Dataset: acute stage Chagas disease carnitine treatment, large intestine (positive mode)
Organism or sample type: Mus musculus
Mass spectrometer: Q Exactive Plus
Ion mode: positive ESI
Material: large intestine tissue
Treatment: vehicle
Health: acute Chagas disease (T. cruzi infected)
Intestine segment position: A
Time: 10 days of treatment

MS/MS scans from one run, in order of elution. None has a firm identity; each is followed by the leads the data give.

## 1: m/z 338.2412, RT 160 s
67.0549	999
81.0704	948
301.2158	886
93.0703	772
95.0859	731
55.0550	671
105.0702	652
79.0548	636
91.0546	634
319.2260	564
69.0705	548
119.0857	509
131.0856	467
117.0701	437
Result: Low-mass fragments fit 131.0856 C10H11+, 119.0857 C9H11+, 117.0701 C9H9+, 105.0702 C8H9+, 95.0859 C7H11+, 93.0703 C7H9+, 91.0546 C7H7+, 81.0704 C6H9+, 79.0548 C6H7+, 69.0705 C5H9+, 67.0549 C5H7+, 55.0550 C4H7+.

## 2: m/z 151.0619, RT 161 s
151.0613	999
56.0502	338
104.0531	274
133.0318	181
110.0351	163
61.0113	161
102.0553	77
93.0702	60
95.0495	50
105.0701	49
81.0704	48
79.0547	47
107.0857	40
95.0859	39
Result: Composition C6H7N4O+; not identified further.

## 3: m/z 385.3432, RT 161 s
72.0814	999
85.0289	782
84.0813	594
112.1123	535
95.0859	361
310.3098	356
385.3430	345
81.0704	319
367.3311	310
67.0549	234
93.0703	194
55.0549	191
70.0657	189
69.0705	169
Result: Tentatively Lys-C16:0, CCCCCCCCCCCCCCCC(=O)NC(CCCCN)C(=O)O or a related isomer (C22H44N2O3, [M+H]+). Likely class: Carboxylic acids and derivatives. A better scan would help confirm this.
Chance of each structure for C22H44N2O3 [M+H]+: Lys-C16:0, CCCCCCCCCCCCCCCC(=O)NC(CCCCN)C(=O)O 0.68; 2-amino-6-(hexadecanoylamino)hexanoic acid, CCCCCCCCCCCCCCCC(=O)NCCCCC(N)C(=O)O 0.03; not listed 0.29
Annotated peaks: 385.3430 = precursor; 367.3311 = C22H43N2O2+; 310.3098 = C20H40NO+; 112.1123 = C7H14N+; 95.0859 = C7H11+; 93.0703 = C7H9+; 85.0289 = C4H5O2+; 84.0813 = C5H10N+; 81.0704 = C6H9+; 72.0814 = C4H10N+; 70.0657 = C4H8N+; 69.0705 = C5H9+; 67.0549 = C5H7+; 55.0549 = C4H7+

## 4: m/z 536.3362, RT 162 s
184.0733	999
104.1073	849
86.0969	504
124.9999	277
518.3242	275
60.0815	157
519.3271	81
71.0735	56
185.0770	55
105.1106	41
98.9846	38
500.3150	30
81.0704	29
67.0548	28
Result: Likely formula C26H50NO8P ([M+H]+, ion C26H51NO8P+).
Annotated peaks: 518.3242 = C26H49NO7P+; 184.0733 = C5H15NO4P+; 124.9999 = C2H6O4P+; 104.1073 = C5H14NO+; 86.0969 = C5H12N+; 60.0815 = C3H10N+

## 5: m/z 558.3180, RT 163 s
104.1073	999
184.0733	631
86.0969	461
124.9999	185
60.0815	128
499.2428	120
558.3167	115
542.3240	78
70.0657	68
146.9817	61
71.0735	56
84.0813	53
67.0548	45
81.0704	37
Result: Probably PC 18:1, C26H50NO8P, as [M+Na]+. Another ion of the same compound would help confirm this.
Annotated peaks: 558.3167 = precursor; 499.2428 = C23H41NaO8P+; 146.9817 = C2H5NaO4P+; 104.1073 = C5H14NO+; 86.0969 = C5H12N+; 84.0813 = C5H10N+; 70.0657 = C4H8N+; 67.0548 = C5H7+; 60.0815 = C3H10N+

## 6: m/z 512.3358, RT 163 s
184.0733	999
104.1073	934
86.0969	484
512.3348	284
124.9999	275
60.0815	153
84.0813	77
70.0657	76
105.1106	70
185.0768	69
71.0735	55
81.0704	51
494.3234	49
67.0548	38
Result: Tentatively the lipid LPC 16:0;O (C24H50NO8P, [M+H]+).
Annotated peaks: 512.3348 = precursor; 494.3234 = C24H49NO7P+; 184.0733 = C5H15NO4P+; 124.9999 = C2H6O4P+; 104.1073 = C5H14NO+; 86.0969 = C5H12N+; 84.0813 = C5H10N+; 81.0704 = C6H9+; 70.0657 = C4H8N+; 60.0815 = C3H10N+

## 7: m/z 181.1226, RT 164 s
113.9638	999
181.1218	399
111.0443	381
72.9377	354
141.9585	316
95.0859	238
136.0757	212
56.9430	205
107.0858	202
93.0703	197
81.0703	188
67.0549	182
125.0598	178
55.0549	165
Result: Likely formula C11H16O2 ([M+H]+, ion C11H17O2+).
Chance of each structure for C11H16O2 [M+H]+: Dihydroactinidiolide, CC1(C)CCCC2(C)OC(=O)C=C12 0.22; 3-hexyl-5-methylidenefuran-2-one, C=C1C=C(CCCCCC)C(=O)O1 0.07; 5-heptylidenefuran-2-one, CCCCCCC=C1C=CC(=O)O1 0.07; not listed 0.64
Annotated peaks: 181.1218 = precursor; 125.0598 = C7H9O2+; 111.0443 = C6H7O2+; 107.0858 = C8H11+; 95.0859 = C7H11+; 93.0703 = C7H9+; 81.0703 = C6H9+; 67.0549 = C5H7+; 55.0549 = C4H7+

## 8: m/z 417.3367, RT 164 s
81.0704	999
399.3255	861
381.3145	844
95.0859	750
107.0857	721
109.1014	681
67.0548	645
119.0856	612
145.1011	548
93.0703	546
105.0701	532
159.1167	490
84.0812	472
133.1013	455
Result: Losses from the precursor: H2O to 399.3255. Low-mass fragments fit 159.1167 C12H15+, 145.1011 C11H13+, 133.1013 C10H13+, 119.0856 C9H11+, 109.1014 C8H13+, 107.0857 C8H11+, 105.0701 C8H9+, 95.0859 C7H11+, 93.0703 C7H9+, 84.0812 C5H10N+, 81.0704 C6H9+, 67.0548 C5H7+.

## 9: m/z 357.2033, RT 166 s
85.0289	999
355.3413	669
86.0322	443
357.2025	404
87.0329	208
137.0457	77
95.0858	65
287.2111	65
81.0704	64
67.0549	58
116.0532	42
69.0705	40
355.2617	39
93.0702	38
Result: Composition C20H30NaO4+; not identified further. Another ion of the same compound would help confirm this.

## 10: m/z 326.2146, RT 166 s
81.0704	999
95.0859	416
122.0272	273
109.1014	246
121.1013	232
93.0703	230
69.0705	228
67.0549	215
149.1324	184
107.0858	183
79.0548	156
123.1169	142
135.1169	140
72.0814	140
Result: Tentatively S-farnesylcysteine, CC(C)=CCCC(C)=CCCC(C)=CCSCC(N)C(=O)O (C18H31NO2S, [M+H]+).
Chance of each structure for C18H31NO2S [M+H]+: S-farnesylcysteine, CC(C)=CCCC(C)=CCCC(C)=CCSCC(N)C(=O)O 0.68; CC(C)=CCCC(C)=CCCC(C)=CCNC(CS)C(=O)O 0.08; not listed 0.24
Annotated peaks: 149.1324 = C11H17+; 135.1169 = C10H15+; 123.1169 = C9H15+; 122.0272 = C3H8NO2S+; 121.1013 = C9H13+; 109.1014 = C8H13+; 107.0858 = C8H11+; 95.0859 = C7H11+; 93.0703 = C7H9+; 81.0704 = C6H9+; 79.0548 = C6H7+; 72.0814 = C4H10N+; 69.0705 = C5H9+; 67.0549 = C5H7+

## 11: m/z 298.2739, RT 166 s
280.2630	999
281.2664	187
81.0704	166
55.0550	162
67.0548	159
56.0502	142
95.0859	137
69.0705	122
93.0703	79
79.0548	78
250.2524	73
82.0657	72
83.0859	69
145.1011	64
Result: Tentatively the lipid SPB 18:2;O2 (C18H35NO2, [M+H]+). A better scan would help confirm this.
Annotated peaks: 280.2630 = C18H34NO+; 250.2524 = C17H32N+; 145.1011 = C11H13+; 95.0859 = C7H11+; 93.0703 = C7H9+; 83.0859 = C6H11+; 82.0657 = C5H8N+; 81.0704 = C6H9+; 79.0548 = C6H7+; 69.0705 = C5H9+; 67.0548 = C5H7+; 56.0502 = C3H6N+; 55.0550 = C4H7+

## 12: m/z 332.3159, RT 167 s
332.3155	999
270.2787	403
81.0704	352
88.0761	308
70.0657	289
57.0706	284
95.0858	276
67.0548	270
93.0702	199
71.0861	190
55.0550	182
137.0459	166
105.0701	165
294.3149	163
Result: Best ion formula, uncertain: C19H42NO3+.
Annotated peaks: 332.3155 = precursor; 270.2787 = C17H36NO+; 105.0701 = C8H9+; 95.0858 = C7H11+; 93.0702 = C7H9+; 81.0704 = C6H9+; 71.0861 = C5H11+; 67.0548 = C5H7+; 57.0706 = C4H9+; 55.0550 = C4H7+

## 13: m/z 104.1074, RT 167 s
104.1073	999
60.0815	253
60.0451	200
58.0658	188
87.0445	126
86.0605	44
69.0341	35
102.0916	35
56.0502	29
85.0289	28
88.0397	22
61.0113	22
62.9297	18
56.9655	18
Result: Best ion formula, uncertain: C5H14NO+. May be an in-source fragment.
Annotated peaks: 104.1073 = precursor; 60.0815 = C3H10N+; 60.0451 = C2H6NO+; 58.0658 = C3H8N+; 56.0502 = C3H6N+

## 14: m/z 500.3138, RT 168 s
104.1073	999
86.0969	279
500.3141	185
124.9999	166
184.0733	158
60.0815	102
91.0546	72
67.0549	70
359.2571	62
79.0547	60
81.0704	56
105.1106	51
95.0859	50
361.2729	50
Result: Composition C26H47NO6P+; not identified further. Likely class: Glycerophospholipids.
Annotated peaks: 500.3141 = precursor; 361.2729 = C23H37O3+; 359.2571 = C23H35O3+; 184.0733 = C5H15NO4P+; 124.9999 = C2H6O4P+; 104.1073 = C5H14NO+; 95.0859 = C7H11+; 91.0546 = C7H7+; 86.0969 = C5H12N+; 81.0704 = C6H9+; 79.0547 = C6H7+; 67.0549 = C5H7+; 60.0815 = C3H10N+

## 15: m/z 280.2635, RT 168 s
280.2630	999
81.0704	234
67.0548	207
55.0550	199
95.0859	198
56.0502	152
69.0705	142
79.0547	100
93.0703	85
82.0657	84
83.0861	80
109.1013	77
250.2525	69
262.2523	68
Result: Tentatively the lipid SPB 18:2;O2 (C18H35NO2, [M+H-H2O]+).
Annotated peaks: 280.2630 = precursor; 262.2523 = C18H32N+; 250.2525 = C17H32N+; 109.1013 = C8H13+; 95.0859 = C7H11+; 93.0703 = C7H9+; 83.0861 = C6H11+; 82.0657 = C5H8N+; 81.0704 = C6H9+; 79.0547 = C6H7+; 69.0705 = C5H9+; 67.0548 = C5H7+; 56.0502 = C3H6N+; 55.0550 = C4H7+

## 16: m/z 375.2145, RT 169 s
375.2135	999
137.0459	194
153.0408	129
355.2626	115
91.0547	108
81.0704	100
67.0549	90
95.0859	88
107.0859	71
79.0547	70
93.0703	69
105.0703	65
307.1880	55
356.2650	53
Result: Low-mass fragments fit 107.0859 C8H11+, 105.0703 C8H9+, 95.0859 C7H11+, 93.0703 C7H9+, 91.0547 C7H7+, 81.0704 C6H9+, 79.0547 C6H7+, 67.0549 C5H7+.

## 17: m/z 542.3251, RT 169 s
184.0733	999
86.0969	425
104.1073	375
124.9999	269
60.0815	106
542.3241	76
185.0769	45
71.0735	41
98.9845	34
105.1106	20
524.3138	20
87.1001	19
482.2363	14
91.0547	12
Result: Best ion formula, uncertain: C26H50NNaO7P+. Another ion of the same compound would help confirm this.
Annotated peaks: 542.3241 = precursor; 104.1073 = C5H14NO+; 86.0969 = C5H12N+; 60.0815 = C3H10N+

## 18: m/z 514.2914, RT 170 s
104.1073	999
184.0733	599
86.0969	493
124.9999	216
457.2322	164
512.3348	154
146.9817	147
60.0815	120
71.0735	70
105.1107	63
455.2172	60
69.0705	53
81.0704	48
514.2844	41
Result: Tentatively the lipid LPC 18:5 (C26H44NO7P, [M+H]+). A better scan would help confirm this.
Annotated peaks: 184.0733 = C5H15NO4P+; 124.9999 = C2H6O4P+; 104.1073 = C5H14NO+; 86.0969 = C5H12N+; 81.0704 = C6H9+; 69.0705 = C5H9+; 60.0815 = C3H10N+

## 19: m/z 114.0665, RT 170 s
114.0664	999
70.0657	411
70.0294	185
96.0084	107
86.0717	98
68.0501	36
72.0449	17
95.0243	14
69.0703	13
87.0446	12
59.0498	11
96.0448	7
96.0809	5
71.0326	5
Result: Likely formula C4H7N3O ([M+H]+, ion C4H8N3O+).

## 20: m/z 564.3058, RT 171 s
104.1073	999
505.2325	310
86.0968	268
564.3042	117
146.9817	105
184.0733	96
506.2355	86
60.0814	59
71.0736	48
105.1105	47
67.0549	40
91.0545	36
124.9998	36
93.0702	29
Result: Tentatively the lipid LPC 20:5 (C28H48NO7P, [M+Na]+).
Annotated peaks: 564.3042 = precursor; 505.2325 = C25H39NaO7P+; 146.9817 = C2H5NaO4P+; 104.1073 = C5H14NO+; 86.0968 = C5H12N+; 60.0814 = C3H10N+

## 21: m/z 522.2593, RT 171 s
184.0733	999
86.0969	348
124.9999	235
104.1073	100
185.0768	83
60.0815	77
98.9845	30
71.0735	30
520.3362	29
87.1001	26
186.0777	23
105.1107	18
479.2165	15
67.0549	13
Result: Best ion formula, uncertain: C25H42NNaO7P+.
Annotated peaks: 104.1073 = C5H14NO+; 86.0969 = C5H12N+; 60.0815 = C3H10N+

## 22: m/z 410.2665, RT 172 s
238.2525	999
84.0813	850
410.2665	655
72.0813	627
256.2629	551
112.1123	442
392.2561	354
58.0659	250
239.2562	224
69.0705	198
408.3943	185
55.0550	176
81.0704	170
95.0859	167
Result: Probably LPE O-14:1, C19H40NO6P, as [M+H]+.
Annotated peaks: 410.2665 = precursor; 392.2561 = C19H39NO5P+; 256.2629 = C16H34NO+; 238.2525 = C16H32N+; 112.1123 = C7H14N+; 95.0859 = C7H11+; 84.0813 = C5H10N+; 81.0704 = C6H9+; 72.0813 = C4H10N+; 69.0705 = C5H9+; 58.0659 = C3H8N+; 55.0550 = C4H7+

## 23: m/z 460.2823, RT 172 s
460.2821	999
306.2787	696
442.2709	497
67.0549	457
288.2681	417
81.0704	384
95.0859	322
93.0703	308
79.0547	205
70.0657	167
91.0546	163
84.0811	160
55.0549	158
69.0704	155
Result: Probably LPE O-18:4, C23H42NO6P, as [M+H]+.
Annotated peaks: 460.2821 = precursor; 442.2709 = C23H41NO5P+; 306.2787 = C20H36NO+; 288.2681 = C20H34N+; 95.0859 = C7H11+; 93.0703 = C7H9+; 91.0546 = C7H7+; 84.0811 = C5H10N+; 81.0704 = C6H9+; 79.0547 = C6H7+; 70.0657 = C4H8N+; 69.0704 = C5H9+; 67.0549 = C5H7+; 55.0549 = C4H7+

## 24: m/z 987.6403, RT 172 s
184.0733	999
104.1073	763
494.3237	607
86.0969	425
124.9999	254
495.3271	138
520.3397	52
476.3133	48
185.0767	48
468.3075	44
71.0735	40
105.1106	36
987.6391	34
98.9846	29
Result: Best ion formula, uncertain: C48H97N2O14P2+. Likely class: Glycerophospholipids.
Annotated peaks: 987.6391 = precursor; 476.3133 = C24H47NO6P+; 184.0733 = C5H15NO4P+; 124.9999 = C2H6O4P+; 104.1073 = C5H14NO+; 86.0969 = C5H12N+

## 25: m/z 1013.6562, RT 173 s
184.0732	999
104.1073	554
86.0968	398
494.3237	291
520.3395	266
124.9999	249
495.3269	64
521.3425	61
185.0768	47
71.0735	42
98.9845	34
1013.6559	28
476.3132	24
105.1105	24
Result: Probably LPC 16:0, C24H50NO7P, as [2M+Na]+. Another ion of the same compound would help confirm this.
Annotated peaks: 1013.6559 = precursor; 104.1073 = C5H14NO+; 86.0968 = C5H12N+

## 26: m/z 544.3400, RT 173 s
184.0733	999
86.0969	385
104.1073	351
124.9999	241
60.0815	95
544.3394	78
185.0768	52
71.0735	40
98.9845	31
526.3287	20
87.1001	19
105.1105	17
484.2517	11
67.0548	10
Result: Best ion formula, uncertain: C26H52NNaO7P+. Another ion of the same compound would help confirm this.
Annotated peaks: 544.3394 = precursor; 104.1073 = C5H14NO+; 86.0969 = C5H12N+; 60.0815 = C3H10N+

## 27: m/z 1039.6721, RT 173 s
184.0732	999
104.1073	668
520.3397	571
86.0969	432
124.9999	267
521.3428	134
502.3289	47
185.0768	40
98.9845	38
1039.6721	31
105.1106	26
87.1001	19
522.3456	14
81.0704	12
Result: Best ion formula, uncertain: C52H101N2O14P2+. Likely class: Glycerophospholipids.
Annotated peaks: 1039.6721 = precursor; 502.3289 = C26H49NO6P+; 184.0732 = C5H15NO4P+; 124.9999 = C2H6O4P+; 104.1073 = C5H14NO+; 86.0969 = C5H12N+

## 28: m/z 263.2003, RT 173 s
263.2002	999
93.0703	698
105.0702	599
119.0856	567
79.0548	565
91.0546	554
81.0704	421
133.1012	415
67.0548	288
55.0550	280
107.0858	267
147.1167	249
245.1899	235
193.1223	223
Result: Tentatively the lipid FA 17:3;O (C17H28O3, [M+H-H2O]+).
Annotated peaks: 263.2002 = precursor; 245.1899 = C17H25O+; 193.1223 = C12H17O2+; 147.1167 = C11H15+; 133.1012 = C10H13+; 119.0856 = C9H11+; 107.0858 = C8H11+; 105.0702 = C8H9+; 93.0703 = C7H9+; 91.0546 = C7H7+; 81.0704 = C6H9+; 79.0548 = C6H7+; 67.0548 = C5H7+; 55.0550 = C4H7+

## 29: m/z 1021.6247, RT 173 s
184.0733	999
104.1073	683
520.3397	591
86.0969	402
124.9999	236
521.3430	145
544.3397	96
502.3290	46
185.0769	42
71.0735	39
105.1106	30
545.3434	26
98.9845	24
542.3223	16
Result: Low-mass fragments fit 104.1073 C5H14NO+, 86.0969 C5H12N+.
